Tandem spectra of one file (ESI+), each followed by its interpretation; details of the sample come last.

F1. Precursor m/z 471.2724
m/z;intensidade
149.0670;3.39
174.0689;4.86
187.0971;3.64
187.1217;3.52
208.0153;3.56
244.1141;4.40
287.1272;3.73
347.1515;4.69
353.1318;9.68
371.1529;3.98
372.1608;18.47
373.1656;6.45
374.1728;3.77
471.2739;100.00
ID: Tentative composition C21H44O9P+. This scan alone may not settle the call. Retention 350 s.

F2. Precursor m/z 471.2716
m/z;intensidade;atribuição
128.0610;7.76;
155.0096;14.98;C3H8O5P+
159.0992;7.76;
203.1459;10.66;
297.1838;7.58;C13H30O5P+ (loss of C8H14O4)
299.2562;100.00;C18H35O3+ (loss of C3H9O6P)
317.1388;10.18;C11H26O8P+ (loss of C10H18O)
353.2499;83.25;
354.2558;33.74;
363.8685;7.64;
372.1735;36.60;
373.1735;8.29;
405.1633;9.71;
471.2737;69.14;precursor
ID: Probably LPG 15:0, C21H43O9P, as [M+H]+. This scan alone may not settle the call. Retention 343 s.

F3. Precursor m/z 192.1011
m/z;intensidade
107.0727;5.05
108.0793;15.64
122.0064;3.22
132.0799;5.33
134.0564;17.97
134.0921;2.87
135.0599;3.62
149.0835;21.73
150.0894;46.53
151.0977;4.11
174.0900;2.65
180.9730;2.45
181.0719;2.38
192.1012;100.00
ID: Tentative composition C11H14NO2+. This scan alone may not settle the call. Retention 144 s.

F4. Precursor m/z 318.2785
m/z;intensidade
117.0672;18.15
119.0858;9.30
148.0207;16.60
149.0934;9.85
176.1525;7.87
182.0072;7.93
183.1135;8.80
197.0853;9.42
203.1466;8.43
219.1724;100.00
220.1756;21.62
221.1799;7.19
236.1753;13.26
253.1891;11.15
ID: Composition C21H36NO+; not identified further. Retention 315 s.

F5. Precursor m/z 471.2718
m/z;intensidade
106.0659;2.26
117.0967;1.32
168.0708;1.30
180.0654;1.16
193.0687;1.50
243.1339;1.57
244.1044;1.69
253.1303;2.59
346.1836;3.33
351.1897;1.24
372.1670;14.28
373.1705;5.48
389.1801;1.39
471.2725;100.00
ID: Tentative composition C21H44O9P+. This scan alone may not settle the call. Retention 349 s.

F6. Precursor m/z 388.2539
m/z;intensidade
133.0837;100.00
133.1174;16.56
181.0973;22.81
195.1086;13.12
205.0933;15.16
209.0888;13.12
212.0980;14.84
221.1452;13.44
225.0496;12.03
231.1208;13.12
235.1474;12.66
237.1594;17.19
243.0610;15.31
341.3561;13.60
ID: Tentative composition C16H38NO9+. Some main peaks are unassigned, so the spectrum may be mixed. Retention 165 s.

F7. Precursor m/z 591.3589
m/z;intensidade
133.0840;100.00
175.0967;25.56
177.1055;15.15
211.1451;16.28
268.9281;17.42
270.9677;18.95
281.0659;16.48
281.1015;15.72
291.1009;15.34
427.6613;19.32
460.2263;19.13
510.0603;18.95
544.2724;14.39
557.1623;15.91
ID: Tentative composition C26H55O14+. This scan alone may not settle the call. Some main peaks are unassigned, so the spectrum may be mixed. Retention 194 s.

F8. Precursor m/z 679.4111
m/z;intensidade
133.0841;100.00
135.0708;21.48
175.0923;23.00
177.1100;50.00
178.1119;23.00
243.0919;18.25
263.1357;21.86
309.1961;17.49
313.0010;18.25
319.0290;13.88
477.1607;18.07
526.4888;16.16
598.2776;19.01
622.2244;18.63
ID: Tentative composition C30H63O16+. This ion alone may not settle the call. Some main peaks are unassigned, so the spectrum may be mixed. Retention 202 s.

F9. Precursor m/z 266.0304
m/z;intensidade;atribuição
148.0213;9.34;C8H6NS+ (loss of C4H6O2S)
149.0255;4.13;
162.0356;12.81;
166.9852;40.28;C7H5NS2+•
167.9926;54.25;C7H6NS2+ (piece *Sc1nc2ccccc2s1)
168.9783;4.80;C7H5OS2+ (loss of C5H7NO)
169.9883;4.77;
180.9981;11.90;
182.0080;11.39;C8H8NS2+ (loss of C4H4O2)
183.0102;5.07;
190.0322;4.31;C10H8NOS+ (loss of C2H4OS)
224.0184;100.00;C10H10NOS2+ (loss of C2H2O)
225.0207;12.56;
226.0140;6.51;
ID: Likely 3-(1,3-Benzothiazol-2-ylthio)pentane-2,4-dione, CC(=O)C(Sc1nc2ccccc2s1)C(C)=O (C12H11NO2S2, [M+H]+). Retention 338 s.
Candidates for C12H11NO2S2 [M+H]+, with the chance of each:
3-(1,3-Benzothiazol-2-ylthio)pentane-2,4-dione, CC(=O)C(Sc1nc2ccccc2s1)C(C)=O, p=0.73
not listed, p=0.27

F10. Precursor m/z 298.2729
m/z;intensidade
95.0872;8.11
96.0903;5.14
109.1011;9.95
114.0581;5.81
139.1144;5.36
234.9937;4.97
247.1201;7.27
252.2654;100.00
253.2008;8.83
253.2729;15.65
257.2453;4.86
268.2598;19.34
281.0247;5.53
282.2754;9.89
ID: Composition C18H36NO2+; not identified further. Retention 340 s.

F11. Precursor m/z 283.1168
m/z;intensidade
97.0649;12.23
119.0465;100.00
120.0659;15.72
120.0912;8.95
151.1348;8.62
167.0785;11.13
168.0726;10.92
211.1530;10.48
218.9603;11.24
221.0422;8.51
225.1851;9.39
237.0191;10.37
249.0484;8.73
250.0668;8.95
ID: Low-mass fragments fit 120.0659 C4H10NO3+. Retention 285 s.

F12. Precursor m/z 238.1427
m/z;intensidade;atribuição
107.0535;10.16;
109.0641;7.53;C7H9O+ (loss of C6H11NO2)
117.0673;4.50;
119.0826;7.03;
136.1121;8.95;C9H14N+ (loss of C4H6O3)
148.0746;11.58;C9H10NO+ (loss of C4H10O2)
152.1033;6.43;
166.9849;6.92;
167.9911;14.77;
178.1225;100.00;C11H16NO+ (loss of C2H4O2)
179.1217;18.35;
196.1324;8.02;C11H18NO2+ (loss of C2H2O)
218.0881;6.32;
238.1407;18.57;
ID: Likely formula C13H19NO3 ([M+H]+, ion C13H20NO3+). This scan alone may not settle the call. Retention 279 s.

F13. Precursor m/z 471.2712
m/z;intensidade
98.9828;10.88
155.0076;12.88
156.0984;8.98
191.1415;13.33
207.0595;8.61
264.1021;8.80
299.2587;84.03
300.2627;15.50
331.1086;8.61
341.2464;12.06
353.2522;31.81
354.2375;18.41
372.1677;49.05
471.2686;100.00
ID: Composition C21H44O9P+; not identified further. This scan alone may not settle the call. Retention 344 s.

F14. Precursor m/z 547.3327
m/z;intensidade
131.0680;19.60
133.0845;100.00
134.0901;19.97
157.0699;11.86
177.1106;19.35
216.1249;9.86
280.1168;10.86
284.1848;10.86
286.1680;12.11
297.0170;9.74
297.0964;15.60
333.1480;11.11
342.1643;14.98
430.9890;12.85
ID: Tentative composition C24H51O13+. This ion alone may not settle the call. Retention 189 s.

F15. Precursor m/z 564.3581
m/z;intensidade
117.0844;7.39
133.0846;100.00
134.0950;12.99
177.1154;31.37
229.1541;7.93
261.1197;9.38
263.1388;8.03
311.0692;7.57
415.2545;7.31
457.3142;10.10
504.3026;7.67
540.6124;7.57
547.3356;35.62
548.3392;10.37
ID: Composition C24H54NO13+; not identified further. Retention 191 s.

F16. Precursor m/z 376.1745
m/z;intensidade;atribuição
105.0320;48.73;
121.0608;7.92;
149.0608;100.00;C9H9O2+
152.0526;9.01;
158.0758;7.20;
183.1077;7.10;
191.0004;7.47;
224.1205;6.83;
288.0848;7.38;C15H14NO5+ (loss of C5H12O)
295.1952;7.74;
314.2017;7.56;
317.2040;10.47;
318.0747;7.65;
361.1089;8.83;
ID: [M+NH4]+ of C20H22O6; best candidate, uncertain: Triethylene glycol dibenzoate, O=C(OCCOCCOCCOC(=O)c1ccccc1)c1ccccc1. Retention 340 s.
Candidates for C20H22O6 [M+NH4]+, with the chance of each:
Triethylene glycol dibenzoate, O=C(OCCOCCOCCOC(=O)c1ccccc1)c1ccccc1, p=0.54
not listed, p=0.46

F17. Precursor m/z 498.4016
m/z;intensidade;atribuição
182.1497;8.50;
209.1655;43.36;
210.1503;35.45;C12H20NO2+
226.1904;12.61;
228.1548;5.58;
326.2815;10.47;
328.2894;6.83;
336.2251;9.47;
435.3312;37.23;C23H47O7+ (loss of C2H9NO)
436.3335;16.30;
453.2701;5.74;
453.3424;100.00;C23H49O8+ (loss of C2H7N)
454.3507;26.76;
455.3484;5.94;
ID: Tentative composition C25H56NO8+. This spectrum alone may not be enough to confirm it. Retention 193 s.

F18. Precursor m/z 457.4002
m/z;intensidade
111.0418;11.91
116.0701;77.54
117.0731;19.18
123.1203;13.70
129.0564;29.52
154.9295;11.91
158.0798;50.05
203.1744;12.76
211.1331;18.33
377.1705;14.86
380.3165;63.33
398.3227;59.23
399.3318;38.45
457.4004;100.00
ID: Low-mass fragments fit 116.0701 C5H10NO2+. Retention 358 s.

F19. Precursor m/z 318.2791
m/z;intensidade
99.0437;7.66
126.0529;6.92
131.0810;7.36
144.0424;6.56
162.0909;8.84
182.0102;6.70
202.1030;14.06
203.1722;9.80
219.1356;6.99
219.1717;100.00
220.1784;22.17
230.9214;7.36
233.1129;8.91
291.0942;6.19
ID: Tentative composition C21H36NO+. Some main peaks are unassigned, so the spectrum may be mixed. Retention 318 s.

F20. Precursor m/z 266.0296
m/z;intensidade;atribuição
148.0247;9.23;
149.0276;4.54;
162.0352;12.65;
165.9800;5.40;
166.9865;36.82;C7H5NS2+•
167.9940;47.95;C7H6NS2+ (piece *Sc1nc2ccccc2s1)
169.9907;4.60;
179.9955;5.04;
181.0014;12.77;C8H7NS2+•
182.0085;16.33;C8H8NS2+ (loss of C4H4O2)
191.0412;7.35;
224.0188;100.00;C10H10NOS2+ (loss of C2H2O)
225.0246;12.81;
226.0139;5.75;
ID: Likely 3-(1,3-Benzothiazol-2-ylthio)pentane-2,4-dione, CC(=O)C(Sc1nc2ccccc2s1)C(C)=O (C12H11NO2S2, [M+H]+). Retention 339 s.
Candidates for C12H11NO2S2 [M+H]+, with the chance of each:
3-(1,3-Benzothiazol-2-ylthio)pentane-2,4-dione, CC(=O)C(Sc1nc2ccccc2s1)C(C)=O, p=0.74
not listed, p=0.26

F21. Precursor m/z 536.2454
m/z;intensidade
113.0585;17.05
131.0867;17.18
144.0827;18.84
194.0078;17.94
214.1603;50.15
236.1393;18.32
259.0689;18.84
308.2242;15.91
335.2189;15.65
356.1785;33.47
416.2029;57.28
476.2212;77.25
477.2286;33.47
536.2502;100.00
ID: Low-mass fragments fit 131.0867 C10H11+. Retention 315 s.

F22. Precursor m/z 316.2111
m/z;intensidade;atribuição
102.0917;100.00;C5H12NO+
103.0942;25.10;
115.0778;5.86;
123.1162;48.93;C9H15+ (loss of C7H15NO5)
124.1129;13.12;C8H14N+ (loss of C8H16O5)
128.1050;10.44;
129.1071;9.68;
177.9646;6.24;
246.8867;6.62;
266.9648;6.88;
279.9490;6.37;
297.0751;12.61;
ID: Likely formula C16H29NO5 ([M+H]+, ion C16H30NO5+). This scan alone may not settle the call. Retention 140 s.
Candidates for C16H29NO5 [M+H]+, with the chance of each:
COC(=O)CCC(=O)OCCN1C(C)(C)CC(O)CC1(C)C, p=0.17
COC(=O)CCC(=O)OC1CC(C)(C)N(CCO)C(C)(C)C1 (in silico), p=0.04
not listed, p=0.79

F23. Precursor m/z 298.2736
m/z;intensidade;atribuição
95.0862;9.17;C7H11+
109.1010;7.46;C8H13+ (loss of C10H23NO2)
129.0741;4.53;
131.0900;6.23;
133.0631;8.53;
133.0996;6.60;
136.1045;4.34;
155.0849;6.35;
171.1164;9.31;
211.1443;7.72;
252.2671;100.00;C17H34N+ (loss of CH2O2)
253.1963;15.95;
253.2759;23.01;
268.2650;5.05;C17H34NO+ (loss of CH2O)
ID: Likely formula C18H35NO2 ([M+H]+, ion C18H36NO2+). Likely class: Carboxylic acids and derivatives. Retention 342 s.

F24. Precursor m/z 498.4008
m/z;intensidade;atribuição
100.1110;6.11;
128.0704;3.87;
182.1557;4.03;
209.1646;25.24;
210.1499;32.25;C12H20NO2+
226.1928;8.46;
228.1556;3.52;
326.2792;13.22;
336.2284;11.91;
435.3354;39.38;C23H47O7+ (loss of C2H9NO)
436.3384;9.23;
453.3433;100.00;C23H49O8+ (loss of C2H7N)
454.3427;22.72;
455.3508;5.75;
ID: Tentative composition C25H56NO8+. This spectrum alone may not be enough to confirm it. Retention 192 s.

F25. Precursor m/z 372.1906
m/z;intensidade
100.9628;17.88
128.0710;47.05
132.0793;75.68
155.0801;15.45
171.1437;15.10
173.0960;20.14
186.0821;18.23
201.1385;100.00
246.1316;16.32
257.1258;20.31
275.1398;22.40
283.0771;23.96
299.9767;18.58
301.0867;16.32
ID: Tentative composition C20H26N3O4+. Some main peaks are unassigned, so the spectrum may be mixed. Retention 187 s.

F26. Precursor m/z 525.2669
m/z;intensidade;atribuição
130.0559;7.53;
147.0777;41.43;C5H11N2O3+
148.0890;3.61;
152.0711;4.19;C8H10NO2+
181.1008;5.50;C14H13+
227.0952;8.65;
244.1294;100.00;C10H18N3O4+
245.1310;11.14;
246.9743;3.79;
263.1171;5.77;C17H15N2O+
302.0855;4.51;
326.1265;4.10;
387.9555;4.15;
422.9701;4.55;
ID: Likely formula C23H36N6O8 ([M+H]+, ion C23H37N6O8+). Likely class: Polypeptides. This scan alone may not settle the call. Retention 160 s.

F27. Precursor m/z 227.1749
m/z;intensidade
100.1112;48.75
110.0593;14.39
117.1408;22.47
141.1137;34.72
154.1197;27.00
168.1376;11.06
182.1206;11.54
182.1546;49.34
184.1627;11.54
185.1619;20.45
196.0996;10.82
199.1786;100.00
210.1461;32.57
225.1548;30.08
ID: Likely formula C12H22N2O2 ([M+H]+, ion C12H23N2O2+). Retention 193 s.

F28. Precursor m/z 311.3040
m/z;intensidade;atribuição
105.0351;11.37;
120.0903;15.80;
149.0544;7.71;
166.0258;6.84;
181.0982;11.37;
208.0725;8.19;
211.2071;12.52;C14H27O+ (loss of C5H12N2)
242.2446;21.00;
259.1379;7.13;
268.2650;62.35;C17H34NO+ (loss of C2H5N)
269.2675;14.26;
282.2800;100.00;C18H36NO+ (loss of CH3N)
283.2812;25.54;
294.0121;7.61;
ID: Tentative composition C19H39N2O+. Retention 340 s.

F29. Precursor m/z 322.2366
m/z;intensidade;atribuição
105.0748;8.14;
148.1129;32.54;C10H14N+ (loss of C9H18O3)
161.0900;11.53;
161.1399;7.92;
176.1092;49.58;
201.1114;7.64;
202.1243;23.34;
203.1348;8.91;
204.1734;18.66;C14H22N+ (loss of C5H10O3)
217.1491;33.67;
232.1699;100.00;C15H22NO+ (loss of C4H10O2)
233.1708;20.15;
246.0986;11.18;
290.2139;11.39;C18H28NO2+ (loss of CH4O)
ID: Likely formula C19H31NO3 ([M+H]+, ion C19H32NO3+). Retention 319 s.

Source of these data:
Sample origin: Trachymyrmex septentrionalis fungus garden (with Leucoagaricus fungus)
MS platform: maXis
Method: UPLC C18 reversed phase, maXis Q-TOF, ESI positive
Extract: dichloromethane-methanol 2:1
Setting: North Carolina (colony collection site)
Material: fungus garden
Health: healthy
Latitude and longitude as deposited: 34.92 N, 79.35 W
Title: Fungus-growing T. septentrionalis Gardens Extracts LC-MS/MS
Keywords: Trachymyrmex septentrionalis
Repository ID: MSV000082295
